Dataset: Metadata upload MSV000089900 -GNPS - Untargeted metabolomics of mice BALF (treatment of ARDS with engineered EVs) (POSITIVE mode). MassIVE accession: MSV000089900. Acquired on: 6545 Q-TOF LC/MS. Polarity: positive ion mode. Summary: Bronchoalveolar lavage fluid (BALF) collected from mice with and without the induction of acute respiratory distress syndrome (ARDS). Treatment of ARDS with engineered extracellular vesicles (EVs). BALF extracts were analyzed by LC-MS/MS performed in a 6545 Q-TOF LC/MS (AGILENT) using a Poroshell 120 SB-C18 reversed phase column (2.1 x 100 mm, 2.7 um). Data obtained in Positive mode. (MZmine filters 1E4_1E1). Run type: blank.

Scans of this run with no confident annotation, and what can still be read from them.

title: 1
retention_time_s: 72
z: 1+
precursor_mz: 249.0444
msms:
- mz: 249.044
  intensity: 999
  ion: "C9H13O6S+ (precursor)"
- mz: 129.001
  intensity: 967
  ion: "C5H5O2S+"
- mz: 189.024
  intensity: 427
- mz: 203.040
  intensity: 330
  ion: "C8H11O4S+ (CH2O2 lost)"
- mz: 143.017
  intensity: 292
  ion: "C6H7O2S+"
- mz: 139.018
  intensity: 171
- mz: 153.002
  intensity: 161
  ion: "C7H5O2S+ (C2H8O4 lost)"
- mz: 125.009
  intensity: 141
  ion: "C2H5O6+"
- mz: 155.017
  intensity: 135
  ion: "C7H7O2S+ (C2H6O4 lost)"
- mz: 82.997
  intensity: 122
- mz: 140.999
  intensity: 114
  ion: "C6H5O2S+"
- mz: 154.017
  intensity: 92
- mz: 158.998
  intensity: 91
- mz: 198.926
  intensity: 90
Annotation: Tentative composition C9H13O6S+. (p = 0.55)

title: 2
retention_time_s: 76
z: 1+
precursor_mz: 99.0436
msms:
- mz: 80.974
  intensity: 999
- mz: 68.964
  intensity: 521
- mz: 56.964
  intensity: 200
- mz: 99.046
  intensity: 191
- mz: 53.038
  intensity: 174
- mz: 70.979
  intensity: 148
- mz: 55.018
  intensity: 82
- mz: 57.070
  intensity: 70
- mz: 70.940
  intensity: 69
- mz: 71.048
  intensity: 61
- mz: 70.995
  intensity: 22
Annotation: Tentative composition C5H7O2+. Possibly formed in the source.

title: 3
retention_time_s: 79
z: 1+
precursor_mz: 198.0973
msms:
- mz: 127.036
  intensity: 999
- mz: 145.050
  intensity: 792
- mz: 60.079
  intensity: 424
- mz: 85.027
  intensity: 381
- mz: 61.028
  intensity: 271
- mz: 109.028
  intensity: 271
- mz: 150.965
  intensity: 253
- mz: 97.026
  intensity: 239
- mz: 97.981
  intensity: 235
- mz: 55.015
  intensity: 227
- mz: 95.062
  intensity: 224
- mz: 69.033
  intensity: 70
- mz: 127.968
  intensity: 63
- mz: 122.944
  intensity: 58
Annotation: Ion formula C6H16NO6+; adduct and structure open.

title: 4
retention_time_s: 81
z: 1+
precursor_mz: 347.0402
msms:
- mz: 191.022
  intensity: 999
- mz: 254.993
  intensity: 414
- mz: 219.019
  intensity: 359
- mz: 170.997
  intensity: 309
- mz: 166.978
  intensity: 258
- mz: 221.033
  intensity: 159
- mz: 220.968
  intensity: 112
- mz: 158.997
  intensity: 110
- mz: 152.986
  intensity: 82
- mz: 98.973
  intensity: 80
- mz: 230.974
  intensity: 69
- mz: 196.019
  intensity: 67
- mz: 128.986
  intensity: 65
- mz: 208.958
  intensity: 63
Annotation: Losses from the precursor: C6H12O6 to 166.978. Candidate ion formulas, none certain: C10H12N4O8P+, score 0.24. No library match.

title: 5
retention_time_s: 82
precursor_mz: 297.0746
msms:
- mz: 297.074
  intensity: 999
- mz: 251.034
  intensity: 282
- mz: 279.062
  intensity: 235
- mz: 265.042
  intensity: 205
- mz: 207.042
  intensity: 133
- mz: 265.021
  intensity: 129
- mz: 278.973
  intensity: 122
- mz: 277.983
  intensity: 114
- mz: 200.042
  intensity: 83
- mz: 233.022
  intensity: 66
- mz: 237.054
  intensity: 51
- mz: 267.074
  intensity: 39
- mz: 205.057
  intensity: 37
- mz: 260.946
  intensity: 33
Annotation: Losses from the precursor: H2O to 279.062, C2H6O to 251.034, C2H4O2 to 237.054. No confident formula. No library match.

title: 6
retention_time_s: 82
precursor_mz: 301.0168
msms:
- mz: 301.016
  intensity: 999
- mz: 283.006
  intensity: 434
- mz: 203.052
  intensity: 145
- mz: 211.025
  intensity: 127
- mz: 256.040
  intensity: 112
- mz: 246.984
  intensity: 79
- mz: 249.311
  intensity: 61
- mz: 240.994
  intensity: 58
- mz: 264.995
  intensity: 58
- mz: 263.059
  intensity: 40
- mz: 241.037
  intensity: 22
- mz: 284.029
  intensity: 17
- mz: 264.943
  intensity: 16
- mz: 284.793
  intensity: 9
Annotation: Losses from the precursor: H2O to 283.006, 2 H2O to 264.995, 3 H2O to 246.984, C2H4O2 to 240.994. No confident formula. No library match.

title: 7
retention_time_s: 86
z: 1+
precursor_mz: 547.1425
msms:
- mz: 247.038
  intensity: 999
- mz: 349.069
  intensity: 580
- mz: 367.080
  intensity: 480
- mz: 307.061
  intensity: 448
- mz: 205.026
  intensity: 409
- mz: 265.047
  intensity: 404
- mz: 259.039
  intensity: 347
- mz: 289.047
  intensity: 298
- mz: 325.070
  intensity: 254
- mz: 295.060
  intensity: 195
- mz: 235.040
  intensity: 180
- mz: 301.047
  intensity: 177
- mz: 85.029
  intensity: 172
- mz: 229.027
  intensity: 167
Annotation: Losses from the precursor: C6H12O6 to 367.080. Candidate ion formulas, none certain: C30H29O6P2+, score 0.15. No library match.

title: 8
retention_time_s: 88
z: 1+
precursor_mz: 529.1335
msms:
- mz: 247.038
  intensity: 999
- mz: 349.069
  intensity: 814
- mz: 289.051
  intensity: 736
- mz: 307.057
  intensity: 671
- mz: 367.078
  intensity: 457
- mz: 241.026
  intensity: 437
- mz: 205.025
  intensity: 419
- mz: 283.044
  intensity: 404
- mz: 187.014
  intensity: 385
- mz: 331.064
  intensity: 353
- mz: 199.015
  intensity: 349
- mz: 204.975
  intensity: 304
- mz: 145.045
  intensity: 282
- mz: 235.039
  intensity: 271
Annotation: Losses from the precursor: C6H10O5 to 367.078, C6H12O6 to 349.069, C12H20O10 to 205.025. No confident formula. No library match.

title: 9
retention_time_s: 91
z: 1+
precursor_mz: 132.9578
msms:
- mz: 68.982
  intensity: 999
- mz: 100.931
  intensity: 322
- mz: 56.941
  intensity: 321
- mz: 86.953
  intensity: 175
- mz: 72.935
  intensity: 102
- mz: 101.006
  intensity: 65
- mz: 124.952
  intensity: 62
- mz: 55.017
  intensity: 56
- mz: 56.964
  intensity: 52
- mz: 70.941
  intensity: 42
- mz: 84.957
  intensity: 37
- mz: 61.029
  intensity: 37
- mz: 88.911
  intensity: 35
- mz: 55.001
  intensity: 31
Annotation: Likely inorganic or metal-containing ion. (p = 0.80)

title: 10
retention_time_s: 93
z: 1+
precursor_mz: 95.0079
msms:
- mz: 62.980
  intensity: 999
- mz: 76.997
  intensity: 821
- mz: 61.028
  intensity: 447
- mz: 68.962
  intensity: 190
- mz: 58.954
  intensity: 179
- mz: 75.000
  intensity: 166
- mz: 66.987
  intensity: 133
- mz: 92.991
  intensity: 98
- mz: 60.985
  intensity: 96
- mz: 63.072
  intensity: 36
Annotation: Losses from the precursor: H2O to 76.997. No confident formula. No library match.

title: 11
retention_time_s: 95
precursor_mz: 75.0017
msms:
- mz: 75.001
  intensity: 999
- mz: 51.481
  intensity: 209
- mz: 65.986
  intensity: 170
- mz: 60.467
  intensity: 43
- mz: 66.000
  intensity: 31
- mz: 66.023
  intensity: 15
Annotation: Likely inorganic or metal-containing ion. A better scan would help confirm this. (p = 0.78)

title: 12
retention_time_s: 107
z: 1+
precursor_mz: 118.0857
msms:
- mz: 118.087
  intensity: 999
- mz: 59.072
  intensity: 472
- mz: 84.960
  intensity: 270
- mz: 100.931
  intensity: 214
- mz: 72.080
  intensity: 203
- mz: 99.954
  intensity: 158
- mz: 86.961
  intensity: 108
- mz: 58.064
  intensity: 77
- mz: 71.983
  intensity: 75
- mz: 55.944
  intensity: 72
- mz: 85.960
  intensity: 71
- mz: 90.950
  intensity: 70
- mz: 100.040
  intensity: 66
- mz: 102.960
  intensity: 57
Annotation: Ion formula C5H12NO2+; adduct and structure open.

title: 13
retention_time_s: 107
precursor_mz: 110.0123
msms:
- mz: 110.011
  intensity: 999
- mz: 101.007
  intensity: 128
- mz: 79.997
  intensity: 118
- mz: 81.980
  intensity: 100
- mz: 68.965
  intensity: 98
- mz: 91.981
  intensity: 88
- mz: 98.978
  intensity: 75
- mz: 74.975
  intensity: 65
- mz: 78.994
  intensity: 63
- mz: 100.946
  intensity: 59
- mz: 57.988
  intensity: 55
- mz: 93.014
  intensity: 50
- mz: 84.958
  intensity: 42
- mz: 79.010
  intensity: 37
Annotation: Losses from the precursor: C2H4 to 81.980, H2O + NH3 to 74.975. No confident formula. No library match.

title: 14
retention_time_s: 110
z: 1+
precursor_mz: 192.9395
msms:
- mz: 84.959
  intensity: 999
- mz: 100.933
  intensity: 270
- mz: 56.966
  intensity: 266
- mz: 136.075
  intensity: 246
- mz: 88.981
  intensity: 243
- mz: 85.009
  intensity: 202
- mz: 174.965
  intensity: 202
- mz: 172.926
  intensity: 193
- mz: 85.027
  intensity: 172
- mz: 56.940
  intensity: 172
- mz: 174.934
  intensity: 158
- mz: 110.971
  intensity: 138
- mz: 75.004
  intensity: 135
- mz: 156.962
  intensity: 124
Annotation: Losses from the precursor: HCl to 156.962. No confident formula. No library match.

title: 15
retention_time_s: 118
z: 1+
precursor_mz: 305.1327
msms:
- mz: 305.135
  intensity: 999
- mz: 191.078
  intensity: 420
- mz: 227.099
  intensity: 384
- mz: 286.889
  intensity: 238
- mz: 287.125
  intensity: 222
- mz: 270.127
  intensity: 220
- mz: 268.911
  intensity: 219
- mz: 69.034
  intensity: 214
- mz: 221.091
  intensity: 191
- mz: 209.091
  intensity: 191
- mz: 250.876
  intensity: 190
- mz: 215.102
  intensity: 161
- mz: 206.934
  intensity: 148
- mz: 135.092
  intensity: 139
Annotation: No confident formula. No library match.

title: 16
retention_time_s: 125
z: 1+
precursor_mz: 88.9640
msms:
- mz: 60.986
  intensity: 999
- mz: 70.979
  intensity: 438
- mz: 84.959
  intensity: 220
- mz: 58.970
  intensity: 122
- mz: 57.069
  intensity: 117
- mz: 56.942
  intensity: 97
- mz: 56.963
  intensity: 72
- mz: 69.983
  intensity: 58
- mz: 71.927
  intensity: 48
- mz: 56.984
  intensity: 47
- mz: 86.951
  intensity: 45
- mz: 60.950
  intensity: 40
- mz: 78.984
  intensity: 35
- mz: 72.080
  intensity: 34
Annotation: Likely inorganic or metal-containing ion. (p = 0.80)

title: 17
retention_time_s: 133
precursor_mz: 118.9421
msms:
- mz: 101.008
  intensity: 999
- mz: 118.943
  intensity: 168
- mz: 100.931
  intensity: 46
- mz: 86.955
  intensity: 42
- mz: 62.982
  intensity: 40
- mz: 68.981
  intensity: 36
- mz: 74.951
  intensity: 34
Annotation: Likely inorganic or metal-containing ion. (p = 0.80)

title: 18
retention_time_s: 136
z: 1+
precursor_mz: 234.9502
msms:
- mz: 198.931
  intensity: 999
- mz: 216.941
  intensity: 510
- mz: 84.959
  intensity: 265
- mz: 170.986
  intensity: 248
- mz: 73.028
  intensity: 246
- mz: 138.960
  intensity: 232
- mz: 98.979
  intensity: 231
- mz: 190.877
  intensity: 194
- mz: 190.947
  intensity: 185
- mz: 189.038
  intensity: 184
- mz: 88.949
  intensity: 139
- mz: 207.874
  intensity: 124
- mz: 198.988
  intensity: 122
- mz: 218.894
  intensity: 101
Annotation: Losses from the precursor: H2O to 216.941. No confident formula. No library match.

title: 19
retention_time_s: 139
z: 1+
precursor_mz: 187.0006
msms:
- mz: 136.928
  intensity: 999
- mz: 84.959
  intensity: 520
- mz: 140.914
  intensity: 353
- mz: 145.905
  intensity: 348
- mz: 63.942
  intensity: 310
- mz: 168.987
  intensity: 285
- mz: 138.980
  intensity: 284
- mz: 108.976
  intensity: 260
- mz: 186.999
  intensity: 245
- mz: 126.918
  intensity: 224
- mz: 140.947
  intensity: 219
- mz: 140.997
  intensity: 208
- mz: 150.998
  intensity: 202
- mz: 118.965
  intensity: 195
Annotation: Tentative composition C3H8O7P+. Much of the strong signal is not assigned to this ion.

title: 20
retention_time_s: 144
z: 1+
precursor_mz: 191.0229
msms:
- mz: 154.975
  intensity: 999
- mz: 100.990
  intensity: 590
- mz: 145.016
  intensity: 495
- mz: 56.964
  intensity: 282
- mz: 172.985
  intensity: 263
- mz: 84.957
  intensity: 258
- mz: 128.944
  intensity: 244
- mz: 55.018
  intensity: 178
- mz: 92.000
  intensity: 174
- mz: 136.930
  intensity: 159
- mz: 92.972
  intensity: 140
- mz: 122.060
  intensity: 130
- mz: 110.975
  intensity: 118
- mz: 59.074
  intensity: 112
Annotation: Losses from the precursor: CH2O2 to 145.016. No confident formula. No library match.

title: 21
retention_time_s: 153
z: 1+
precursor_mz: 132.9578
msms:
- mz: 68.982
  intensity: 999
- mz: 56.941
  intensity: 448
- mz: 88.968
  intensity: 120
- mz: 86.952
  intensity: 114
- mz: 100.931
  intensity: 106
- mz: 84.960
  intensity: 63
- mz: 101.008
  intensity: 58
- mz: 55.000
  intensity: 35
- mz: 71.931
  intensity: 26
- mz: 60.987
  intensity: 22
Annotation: Likely inorganic or metal-containing ion. (p = 0.80)

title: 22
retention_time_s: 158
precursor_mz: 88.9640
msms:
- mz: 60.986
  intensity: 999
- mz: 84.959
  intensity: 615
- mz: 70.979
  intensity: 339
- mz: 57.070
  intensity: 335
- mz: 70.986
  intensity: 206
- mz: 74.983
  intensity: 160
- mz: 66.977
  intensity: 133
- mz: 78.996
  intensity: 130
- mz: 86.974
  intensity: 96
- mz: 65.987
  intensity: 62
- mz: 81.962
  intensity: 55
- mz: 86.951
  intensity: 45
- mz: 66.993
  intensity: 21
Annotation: Likely inorganic or metal-containing ion. (p = 0.80)

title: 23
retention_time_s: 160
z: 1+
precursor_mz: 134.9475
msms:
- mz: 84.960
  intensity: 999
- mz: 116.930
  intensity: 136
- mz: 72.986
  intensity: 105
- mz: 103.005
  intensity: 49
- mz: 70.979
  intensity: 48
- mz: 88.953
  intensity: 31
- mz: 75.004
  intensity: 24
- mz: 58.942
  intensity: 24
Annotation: Likely inorganic or metal-containing ion. (p = 0.80)

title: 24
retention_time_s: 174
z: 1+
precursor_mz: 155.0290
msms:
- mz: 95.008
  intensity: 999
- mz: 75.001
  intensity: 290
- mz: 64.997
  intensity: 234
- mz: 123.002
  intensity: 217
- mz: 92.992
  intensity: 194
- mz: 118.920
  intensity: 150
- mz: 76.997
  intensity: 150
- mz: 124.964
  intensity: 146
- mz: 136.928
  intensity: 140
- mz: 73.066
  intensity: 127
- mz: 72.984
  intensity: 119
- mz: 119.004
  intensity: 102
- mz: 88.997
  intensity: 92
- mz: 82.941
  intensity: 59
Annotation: Losses from the precursor: CH4O to 123.002, C2H4O2 to 95.008. No confident formula. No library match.

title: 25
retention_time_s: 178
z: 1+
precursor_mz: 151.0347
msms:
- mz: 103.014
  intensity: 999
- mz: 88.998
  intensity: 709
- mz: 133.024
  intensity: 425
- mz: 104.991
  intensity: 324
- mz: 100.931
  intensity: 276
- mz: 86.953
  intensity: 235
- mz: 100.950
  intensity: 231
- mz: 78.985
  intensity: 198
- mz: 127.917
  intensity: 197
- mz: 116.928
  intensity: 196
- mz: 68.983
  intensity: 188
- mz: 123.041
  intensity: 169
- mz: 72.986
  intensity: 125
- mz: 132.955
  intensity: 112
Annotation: Losses from the precursor: H2O to 133.024, CO to 123.041, C2H6O to 104.991, C6H6 to 72.986. No confident formula. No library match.

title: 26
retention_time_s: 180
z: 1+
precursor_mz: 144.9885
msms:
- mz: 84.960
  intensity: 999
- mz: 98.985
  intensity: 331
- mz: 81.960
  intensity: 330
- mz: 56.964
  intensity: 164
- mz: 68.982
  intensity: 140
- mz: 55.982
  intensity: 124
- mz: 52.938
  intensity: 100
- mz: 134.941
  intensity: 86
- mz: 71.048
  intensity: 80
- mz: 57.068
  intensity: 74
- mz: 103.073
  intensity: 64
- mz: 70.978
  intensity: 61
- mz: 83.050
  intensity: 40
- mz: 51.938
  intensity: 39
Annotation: Likely inorganic or metal-containing ion. (p = 0.80)

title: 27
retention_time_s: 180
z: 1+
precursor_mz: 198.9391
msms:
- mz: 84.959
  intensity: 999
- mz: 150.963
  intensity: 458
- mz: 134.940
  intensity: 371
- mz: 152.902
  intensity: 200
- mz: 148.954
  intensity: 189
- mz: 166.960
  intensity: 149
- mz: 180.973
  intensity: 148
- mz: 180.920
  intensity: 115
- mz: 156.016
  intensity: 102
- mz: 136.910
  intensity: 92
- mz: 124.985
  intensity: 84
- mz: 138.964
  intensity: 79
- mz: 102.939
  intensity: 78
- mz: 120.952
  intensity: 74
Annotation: Likely inorganic or metal-containing ion. (p = 0.80)

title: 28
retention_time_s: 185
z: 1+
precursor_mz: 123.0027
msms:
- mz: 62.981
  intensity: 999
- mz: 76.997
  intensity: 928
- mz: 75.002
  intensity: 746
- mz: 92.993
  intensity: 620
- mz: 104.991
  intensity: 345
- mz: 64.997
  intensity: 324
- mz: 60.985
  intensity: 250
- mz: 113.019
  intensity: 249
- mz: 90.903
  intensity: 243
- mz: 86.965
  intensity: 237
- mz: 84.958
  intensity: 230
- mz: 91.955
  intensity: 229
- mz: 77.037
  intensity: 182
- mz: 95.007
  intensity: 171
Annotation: Likely inorganic or metal-containing ion. A better scan would help confirm this. (p = 0.71)

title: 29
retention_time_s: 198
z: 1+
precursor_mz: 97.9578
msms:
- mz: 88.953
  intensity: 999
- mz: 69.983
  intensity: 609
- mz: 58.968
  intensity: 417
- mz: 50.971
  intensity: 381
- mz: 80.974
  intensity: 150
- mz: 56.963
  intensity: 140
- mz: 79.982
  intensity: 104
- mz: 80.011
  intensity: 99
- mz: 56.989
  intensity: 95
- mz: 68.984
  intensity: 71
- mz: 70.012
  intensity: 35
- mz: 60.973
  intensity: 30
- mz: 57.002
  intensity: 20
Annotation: Likely inorganic or metal-containing ion. (p = 0.80)
